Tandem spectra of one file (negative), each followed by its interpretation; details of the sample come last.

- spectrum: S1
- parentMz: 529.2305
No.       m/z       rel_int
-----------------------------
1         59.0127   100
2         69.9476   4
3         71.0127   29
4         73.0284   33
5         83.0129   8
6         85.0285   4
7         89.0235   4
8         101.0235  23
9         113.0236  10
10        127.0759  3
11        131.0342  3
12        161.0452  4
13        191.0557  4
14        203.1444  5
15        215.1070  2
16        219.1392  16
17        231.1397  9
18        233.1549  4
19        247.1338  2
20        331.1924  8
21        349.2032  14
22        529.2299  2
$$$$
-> Ranked ion formulas (unconfirmed): C26H33N4O8- 0.12. CE 27.5.

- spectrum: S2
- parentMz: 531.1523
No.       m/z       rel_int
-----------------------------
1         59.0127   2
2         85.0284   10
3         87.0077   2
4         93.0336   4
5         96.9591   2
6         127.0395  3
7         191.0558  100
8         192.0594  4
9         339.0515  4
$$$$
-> Ranked ion formulas (unconfirmed): C27H23N4O8- 0.17. CE 27.5.

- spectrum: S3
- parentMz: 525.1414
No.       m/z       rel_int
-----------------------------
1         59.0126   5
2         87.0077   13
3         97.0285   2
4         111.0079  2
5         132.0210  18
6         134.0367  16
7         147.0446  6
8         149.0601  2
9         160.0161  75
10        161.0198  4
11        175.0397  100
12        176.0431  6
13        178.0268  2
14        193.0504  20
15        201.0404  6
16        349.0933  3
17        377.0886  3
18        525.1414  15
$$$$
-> Tentative composition C27H25O11-. CE 27.5.
Peaks: 134.0367 C8H6O2-•; 147.0446 C9H7O2-; 175.0397 C10H7O3-; 193.0504 C10H9O4-; 201.0404 C8H9O6-; 525.1414 C27H25O11- precursor

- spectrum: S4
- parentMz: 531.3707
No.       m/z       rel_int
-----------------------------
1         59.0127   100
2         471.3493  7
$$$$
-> Ranked ion formulas (unconfirmed): C33H47N4O2- 0.15. CE 27.5.

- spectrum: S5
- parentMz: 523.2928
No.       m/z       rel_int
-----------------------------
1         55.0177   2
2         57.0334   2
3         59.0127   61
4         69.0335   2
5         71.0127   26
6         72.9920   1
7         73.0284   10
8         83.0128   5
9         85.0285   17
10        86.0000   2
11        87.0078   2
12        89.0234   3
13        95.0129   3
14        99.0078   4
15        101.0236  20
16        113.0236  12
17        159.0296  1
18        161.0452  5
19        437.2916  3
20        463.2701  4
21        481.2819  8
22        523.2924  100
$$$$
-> Precursor loses C2H2O to 481.2819. Ranked ion formulas (unconfirmed): C29H39N4O5- 0.11. CE 27.5.

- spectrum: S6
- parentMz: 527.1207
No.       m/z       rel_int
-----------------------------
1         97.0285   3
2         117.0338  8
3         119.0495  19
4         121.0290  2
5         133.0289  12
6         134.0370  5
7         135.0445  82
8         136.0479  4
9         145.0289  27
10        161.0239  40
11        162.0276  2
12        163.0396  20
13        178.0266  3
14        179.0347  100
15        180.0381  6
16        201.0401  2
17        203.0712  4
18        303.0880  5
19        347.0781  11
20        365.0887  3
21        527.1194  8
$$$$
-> Ion C26H23O12-, likely [M-H]- of C26H24O12; structure open. CE 27.5.
Peaks: 133.0289 C8H5O2-; 135.0445 C8H7O2-; 145.0289 C9H5O2-; 161.0239 C9H5O3-; 163.0396 C9H7O3-; 179.0347 C9H7O4-; 303.0880 C16H15O6-; 347.0781 C17H15O8-; 527.1194 C26H23O12- precursor

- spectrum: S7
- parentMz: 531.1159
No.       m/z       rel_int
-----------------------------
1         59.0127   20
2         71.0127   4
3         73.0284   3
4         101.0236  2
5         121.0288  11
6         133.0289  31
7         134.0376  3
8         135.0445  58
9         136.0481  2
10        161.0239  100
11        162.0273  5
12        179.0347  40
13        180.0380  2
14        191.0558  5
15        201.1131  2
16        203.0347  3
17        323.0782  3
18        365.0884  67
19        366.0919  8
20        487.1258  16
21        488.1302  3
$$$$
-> Tentative composition C25H23O13-. CE 27.5.
Peaks: 133.0289 C8H5O2-; 135.0445 C8H7O2-; 161.0239 C9H5O3-; 179.0347 C9H7O4-; 191.0558 C7H11O6-; 365.0884 C17H17O9-; 487.1258 C24H23O11- (CO2 lost)

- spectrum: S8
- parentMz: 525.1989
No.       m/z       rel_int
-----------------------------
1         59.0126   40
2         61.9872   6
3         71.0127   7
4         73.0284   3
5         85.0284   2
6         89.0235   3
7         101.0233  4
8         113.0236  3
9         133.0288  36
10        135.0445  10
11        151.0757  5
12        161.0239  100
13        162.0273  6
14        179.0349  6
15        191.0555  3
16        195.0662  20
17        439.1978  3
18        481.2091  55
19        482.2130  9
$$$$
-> Precursor loses CO2 to 481.2091. Ranked ion formulas (unconfirmed): C26H29N4O8- 0.14. CE 27.5.

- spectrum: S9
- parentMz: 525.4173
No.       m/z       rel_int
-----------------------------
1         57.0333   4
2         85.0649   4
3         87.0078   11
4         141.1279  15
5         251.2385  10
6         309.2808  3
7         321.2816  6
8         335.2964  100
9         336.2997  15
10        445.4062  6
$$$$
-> Ranked ion formulas (unconfirmed): C31H57O6- 0.60; C32H53N4O2- 0.10. Assuming C31H57O6-: peaks explained: 445.4062 C30H53O2-, 335.2964 C22H39O2-, 321.2816 C21H37O2-, 251.2385 C17H31O-, 141.1279 C9H17O-. CE 27.5.

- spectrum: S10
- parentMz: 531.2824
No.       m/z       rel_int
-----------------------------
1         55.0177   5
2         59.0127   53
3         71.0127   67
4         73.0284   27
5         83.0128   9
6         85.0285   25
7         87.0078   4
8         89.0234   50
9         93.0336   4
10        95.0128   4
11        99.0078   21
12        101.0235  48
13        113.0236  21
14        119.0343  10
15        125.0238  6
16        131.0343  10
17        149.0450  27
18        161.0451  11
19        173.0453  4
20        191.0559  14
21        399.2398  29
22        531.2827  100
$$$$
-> Precursor loses C5H8O4 to 399.2398. Ranked ion formulas (unconfirmed): C27H39N4O7- 0.15. CE 27.5.

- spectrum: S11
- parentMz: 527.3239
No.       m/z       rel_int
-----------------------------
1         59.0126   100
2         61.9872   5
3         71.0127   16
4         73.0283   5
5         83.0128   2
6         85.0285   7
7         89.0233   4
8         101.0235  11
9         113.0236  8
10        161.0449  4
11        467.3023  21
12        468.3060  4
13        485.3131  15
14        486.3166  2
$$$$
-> Precursor loses C2H2O to 485.3131, C2H4O2 to 467.3023. Ranked ion formulas (unconfirmed): C29H43N4O5- 0.12. CE 27.5.

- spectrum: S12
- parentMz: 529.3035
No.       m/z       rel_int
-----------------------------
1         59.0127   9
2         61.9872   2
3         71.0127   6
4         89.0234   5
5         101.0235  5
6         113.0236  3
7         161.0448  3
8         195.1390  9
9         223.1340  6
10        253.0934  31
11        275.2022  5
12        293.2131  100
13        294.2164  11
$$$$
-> A weak lead: MGMG 18:3;O, C27H46O10, [M-H]-. CE 27.5.
Peaks: 195.1390 C12H19O2-; 223.1340 C13H19O3-; 253.0934 C9H17O8-; 275.2022 C18H27O2-; 293.2131 C18H29O3-

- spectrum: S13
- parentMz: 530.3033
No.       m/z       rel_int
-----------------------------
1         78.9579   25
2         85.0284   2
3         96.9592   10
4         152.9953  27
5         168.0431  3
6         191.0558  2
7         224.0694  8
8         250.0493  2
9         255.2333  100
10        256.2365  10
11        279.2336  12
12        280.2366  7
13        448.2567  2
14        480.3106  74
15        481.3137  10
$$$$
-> Probably LPC 16:0, C24H50NO7P, as [M+Cl]-. CE 27.5.
Peaks: 152.9953 C3H6O5P-; 255.2333 C16H31O2-; 279.2336 C18H31O2-

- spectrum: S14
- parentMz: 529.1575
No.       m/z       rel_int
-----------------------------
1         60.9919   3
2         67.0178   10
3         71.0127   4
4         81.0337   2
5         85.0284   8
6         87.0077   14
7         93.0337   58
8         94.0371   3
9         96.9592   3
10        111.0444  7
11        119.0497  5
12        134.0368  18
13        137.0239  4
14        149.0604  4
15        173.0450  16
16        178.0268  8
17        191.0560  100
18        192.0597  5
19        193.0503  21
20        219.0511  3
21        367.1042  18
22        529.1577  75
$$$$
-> Precursor loses C6H10O5 to 367.1042. Ranked ion formulas (unconfirmed): C24H25N4O10- 0.15. CE 27.5.

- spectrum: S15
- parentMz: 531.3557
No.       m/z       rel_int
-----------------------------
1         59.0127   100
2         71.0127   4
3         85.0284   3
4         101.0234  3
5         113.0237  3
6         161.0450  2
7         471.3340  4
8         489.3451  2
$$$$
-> Ranked ion formulas (unconfirmed): C29H47N4O5- 0.14. CE 27.5.

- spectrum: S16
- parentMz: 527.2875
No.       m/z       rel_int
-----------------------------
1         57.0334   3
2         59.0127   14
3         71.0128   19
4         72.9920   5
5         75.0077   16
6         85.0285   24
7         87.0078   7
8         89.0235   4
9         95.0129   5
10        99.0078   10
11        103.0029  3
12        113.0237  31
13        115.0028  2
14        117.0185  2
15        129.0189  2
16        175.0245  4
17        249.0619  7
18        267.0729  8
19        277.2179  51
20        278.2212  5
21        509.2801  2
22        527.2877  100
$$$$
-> Ranked ion formulas (unconfirmed): C28H39N4O6- 0.40. CE 27.5.

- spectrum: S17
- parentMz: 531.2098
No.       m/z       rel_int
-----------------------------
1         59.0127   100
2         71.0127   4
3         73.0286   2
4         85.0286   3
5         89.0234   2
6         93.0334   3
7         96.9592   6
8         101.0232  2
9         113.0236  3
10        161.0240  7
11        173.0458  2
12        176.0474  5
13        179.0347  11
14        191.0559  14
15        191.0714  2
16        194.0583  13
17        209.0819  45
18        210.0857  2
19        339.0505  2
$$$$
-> Ranked ion formulas (unconfirmed): C25H31N4O9- 0.10. CE 27.5.

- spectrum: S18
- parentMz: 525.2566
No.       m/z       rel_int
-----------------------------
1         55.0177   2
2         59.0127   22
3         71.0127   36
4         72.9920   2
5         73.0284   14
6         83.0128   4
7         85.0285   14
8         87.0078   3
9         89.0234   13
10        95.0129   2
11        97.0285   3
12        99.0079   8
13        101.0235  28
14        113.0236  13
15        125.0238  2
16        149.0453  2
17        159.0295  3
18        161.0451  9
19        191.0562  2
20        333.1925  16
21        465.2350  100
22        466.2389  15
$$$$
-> Precursor loses C2H4O2 to 465.2350. Ranked ion formulas (unconfirmed): C24H37N4O9- 0.13. CE 27.5.

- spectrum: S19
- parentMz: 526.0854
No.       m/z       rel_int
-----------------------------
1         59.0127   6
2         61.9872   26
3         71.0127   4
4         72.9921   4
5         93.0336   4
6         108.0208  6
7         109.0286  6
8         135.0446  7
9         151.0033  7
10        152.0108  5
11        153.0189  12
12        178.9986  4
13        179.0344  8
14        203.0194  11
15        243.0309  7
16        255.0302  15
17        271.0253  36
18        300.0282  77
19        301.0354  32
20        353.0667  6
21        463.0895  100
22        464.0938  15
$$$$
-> By mass alone: 108.0208 C4H2N3O-. Ranked ion formulas (unconfirmed): C22H16N5O11- 0.14. CE 27.5.

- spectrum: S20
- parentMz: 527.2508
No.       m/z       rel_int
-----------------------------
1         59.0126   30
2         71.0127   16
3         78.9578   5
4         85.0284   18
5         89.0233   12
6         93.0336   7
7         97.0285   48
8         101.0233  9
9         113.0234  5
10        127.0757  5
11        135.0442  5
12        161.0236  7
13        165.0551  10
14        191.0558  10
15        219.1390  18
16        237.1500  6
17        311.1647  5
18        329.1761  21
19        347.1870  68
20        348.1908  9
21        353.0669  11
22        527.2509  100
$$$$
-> Precursor loses C6H12O6 to 347.1870. Ranked ion formulas (unconfirmed): C27H35N4O7- 0.25. CE 27.5.

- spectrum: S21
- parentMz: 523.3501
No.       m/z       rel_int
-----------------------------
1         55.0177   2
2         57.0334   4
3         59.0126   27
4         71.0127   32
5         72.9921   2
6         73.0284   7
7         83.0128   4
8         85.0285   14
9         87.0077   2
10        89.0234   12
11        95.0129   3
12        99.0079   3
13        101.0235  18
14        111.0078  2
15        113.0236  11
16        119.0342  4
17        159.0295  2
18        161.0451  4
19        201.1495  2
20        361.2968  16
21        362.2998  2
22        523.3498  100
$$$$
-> Precursor loses C6H10O5 to 361.2968. Ranked ion formulas (unconfirmed): C27H47N4O6- 0.18. CE 27.5.

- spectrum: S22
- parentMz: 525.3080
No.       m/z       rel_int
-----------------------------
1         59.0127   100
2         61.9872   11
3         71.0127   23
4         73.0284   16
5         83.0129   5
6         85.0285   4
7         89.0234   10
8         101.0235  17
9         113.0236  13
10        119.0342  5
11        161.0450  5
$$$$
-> Ranked ion formulas (unconfirmed): C29H41N4O5- 0.15. CE 27.5.

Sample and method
Organism listed for the study: Solidago canadensis
Mass spectrometer: Q Exactive
Data set: Reference metabolome of Solidago canadensis, several tissues, redundant spectra removed
